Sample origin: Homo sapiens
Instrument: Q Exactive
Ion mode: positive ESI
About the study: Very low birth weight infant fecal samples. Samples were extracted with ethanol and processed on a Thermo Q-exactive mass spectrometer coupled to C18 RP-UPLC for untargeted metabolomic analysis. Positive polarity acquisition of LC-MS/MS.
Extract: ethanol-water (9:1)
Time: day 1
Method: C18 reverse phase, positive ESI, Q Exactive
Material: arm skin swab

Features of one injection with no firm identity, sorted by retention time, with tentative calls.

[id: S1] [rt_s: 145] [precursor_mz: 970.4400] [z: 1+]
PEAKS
85.0284 5 <C4H5O2+>
99.0805 13 <C6H11O+>
211.0753 7 <C14H11O2+>
223.0755 9 <C15H11O2+>
225.0911 2
237.0906 10 <C16H13O2+>
251.1064 8 <C17H15O2+>
261.1270 7 <C19H17O+>
279.1377 79 <C19H19O2+>
280.1400 13
297.1479 100 <C19H21O3+>
298.1512 16
315.1594 8 <C19H23O4+>
447.3484 2
Interpretation: Likely formula C25H32O9 ([2M+NH4]+, ion C50H68NO18+). Another ion of the same compound would help confirm this.

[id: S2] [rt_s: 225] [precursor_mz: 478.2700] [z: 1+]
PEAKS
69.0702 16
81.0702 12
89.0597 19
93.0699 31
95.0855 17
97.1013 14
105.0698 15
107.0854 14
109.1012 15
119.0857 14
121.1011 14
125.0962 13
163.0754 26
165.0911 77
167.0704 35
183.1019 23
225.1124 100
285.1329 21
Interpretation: By mass alone: 121.1011 C9H13+, 119.0857 C9H11+, 109.1012 C8H13+, 107.0854 C8H11+, 105.0698 C8H9+, 97.1013 C7H13+, 95.0855 C7H11+, 93.0699 C7H9+, 89.0597 C4H9O2+, 81.0702 C6H9+, 69.0702 C5H9+.

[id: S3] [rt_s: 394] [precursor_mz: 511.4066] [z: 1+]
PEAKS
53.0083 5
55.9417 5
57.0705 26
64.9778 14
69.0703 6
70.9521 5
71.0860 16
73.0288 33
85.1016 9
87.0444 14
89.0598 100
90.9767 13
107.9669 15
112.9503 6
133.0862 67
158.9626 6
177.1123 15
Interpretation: By mass alone: 89.0598 C4H9O2+, 87.0444 C4H7O2+, 85.1016 C6H13+, 73.0288 C3H5O2+, 71.0860 C5H11+, 69.0703 C5H9+, 57.0705 C4H9+.

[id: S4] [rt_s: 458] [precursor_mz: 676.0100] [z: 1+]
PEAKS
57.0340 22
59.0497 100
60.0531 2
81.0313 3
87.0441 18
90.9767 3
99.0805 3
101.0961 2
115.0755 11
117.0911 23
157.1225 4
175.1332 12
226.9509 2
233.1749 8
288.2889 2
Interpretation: By mass alone: 87.0441 C4H7O2+, 59.0497 C3H7O+, 57.0340 C3H5O+.
